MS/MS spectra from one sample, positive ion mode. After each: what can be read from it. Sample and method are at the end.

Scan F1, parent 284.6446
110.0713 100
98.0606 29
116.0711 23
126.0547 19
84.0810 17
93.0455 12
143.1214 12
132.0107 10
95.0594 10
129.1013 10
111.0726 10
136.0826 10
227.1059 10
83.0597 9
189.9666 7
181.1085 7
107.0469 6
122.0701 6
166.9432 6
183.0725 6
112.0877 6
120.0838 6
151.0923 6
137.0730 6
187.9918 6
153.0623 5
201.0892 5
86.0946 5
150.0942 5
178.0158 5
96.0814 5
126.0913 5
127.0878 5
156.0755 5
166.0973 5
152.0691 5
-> By mass alone: 84.0810 C5H10N+. Formula: undetermined. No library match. It comes off at 109 s.

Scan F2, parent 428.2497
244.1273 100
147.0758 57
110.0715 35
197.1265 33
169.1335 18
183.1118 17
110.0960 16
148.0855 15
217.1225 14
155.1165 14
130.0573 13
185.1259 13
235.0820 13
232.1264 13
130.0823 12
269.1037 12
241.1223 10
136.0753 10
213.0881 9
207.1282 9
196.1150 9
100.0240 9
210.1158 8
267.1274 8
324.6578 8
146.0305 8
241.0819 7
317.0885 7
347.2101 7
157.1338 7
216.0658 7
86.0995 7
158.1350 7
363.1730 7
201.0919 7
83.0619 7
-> Best ion formula, uncertain: C19H34N5O6+. The call may need more than this one scan. It comes off at 149 s.
Annotated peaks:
- 347.2101: C18H27N4O3+ (CH7NO3 lost)
- 269.1037: C13H17O6+
- 267.1274: C8H19N4O6+
- 241.1223: C16H17O2+
- 241.0819: C10H13N2O5+
- 235.0820: C10H11N4O3+
- 217.1225: C14H17O2+
- 216.0658: C12H10NO3+
- 213.0881: C9H13N2O4+
- 201.0919: C13H13O2+
- 183.1118: C9H15N2O2+
- 169.1335: C9H17N2O+
- 157.1338: C8H17N2O+
- 148.0855: C8H10N3+
- 147.0758: C5H11N2O3+
- 136.0753: C8H10NO+
- 110.0960: C7H12N+
- 110.0715: C5H8N3+
- 83.0619: C4H7N2+

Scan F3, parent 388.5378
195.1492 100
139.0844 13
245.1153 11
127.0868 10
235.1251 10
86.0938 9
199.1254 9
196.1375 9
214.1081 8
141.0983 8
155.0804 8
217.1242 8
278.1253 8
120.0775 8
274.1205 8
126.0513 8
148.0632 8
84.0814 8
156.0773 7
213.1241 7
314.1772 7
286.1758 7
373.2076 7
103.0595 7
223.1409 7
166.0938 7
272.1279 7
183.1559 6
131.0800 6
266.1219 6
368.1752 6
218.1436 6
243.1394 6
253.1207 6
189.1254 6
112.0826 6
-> By mass alone: 131.0800 C5H11N2O2+, 84.0814 C5H10N+. Formula: undetermined. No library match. It comes off at 150 s.

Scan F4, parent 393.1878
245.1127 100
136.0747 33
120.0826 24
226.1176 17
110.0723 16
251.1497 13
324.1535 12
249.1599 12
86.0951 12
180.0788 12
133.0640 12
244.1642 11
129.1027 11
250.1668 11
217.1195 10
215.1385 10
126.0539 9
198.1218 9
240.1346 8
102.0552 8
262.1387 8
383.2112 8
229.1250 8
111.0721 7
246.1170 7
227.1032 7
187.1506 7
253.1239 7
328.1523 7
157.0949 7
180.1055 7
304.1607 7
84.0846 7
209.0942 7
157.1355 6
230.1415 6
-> By mass alone: 157.1355 C8H17N2O+, 102.0552 C4H8NO2+, 86.0951 C5H12N+. Formula candidates: C16H29N2O9+ (score 0.11, explains 96%). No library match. It comes off at 160 s.

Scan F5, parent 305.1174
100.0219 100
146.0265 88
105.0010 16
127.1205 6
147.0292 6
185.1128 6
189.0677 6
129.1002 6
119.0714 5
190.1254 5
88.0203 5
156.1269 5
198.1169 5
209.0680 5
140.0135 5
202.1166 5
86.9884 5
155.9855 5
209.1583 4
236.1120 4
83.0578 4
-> C12H21N2O5S+; most likely C12H20N2O5S as [M+H]+. No structure assigned. Class: Carboxylic acids and derivatives. A better scan would help confirm this. It comes off at 201 s.
Annotated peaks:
- 190.1254: C9H20NOS+
- 185.1128: C9H17N2S+
- 146.0265: C5H8NO2S+
- 119.0714: C5H11O3+
- 105.0010: C3H5O2S+
- 100.0219: C4H6NS+
- 88.0203: C3H6NS+
- 86.9884: C3H3OS+

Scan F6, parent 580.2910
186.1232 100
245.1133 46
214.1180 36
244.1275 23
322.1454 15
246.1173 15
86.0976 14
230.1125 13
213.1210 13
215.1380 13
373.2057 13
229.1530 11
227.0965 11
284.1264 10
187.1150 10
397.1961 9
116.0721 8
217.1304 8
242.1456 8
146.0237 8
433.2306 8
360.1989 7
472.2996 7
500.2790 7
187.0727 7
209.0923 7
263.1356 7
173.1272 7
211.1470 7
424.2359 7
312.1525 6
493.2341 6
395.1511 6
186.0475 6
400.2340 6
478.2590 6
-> By mass alone: 116.0721 C5H10NO2+, 86.0976 C5H12N+. Formula: undetermined. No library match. It comes off at 212 s.

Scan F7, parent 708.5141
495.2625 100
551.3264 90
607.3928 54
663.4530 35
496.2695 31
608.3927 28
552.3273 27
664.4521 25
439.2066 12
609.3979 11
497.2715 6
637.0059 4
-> Precursor loses C2H7N to 663.4530. Formula candidates: C37H75NO9P+ (score 0.13, explains 97%). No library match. It comes off at 743 s.

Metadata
Acquired on: maXis
Setting: bioreactor
Time: 1 h
Treatment: Cholic acid
Project: Bile Acid Bioreactor Samples
MassIVE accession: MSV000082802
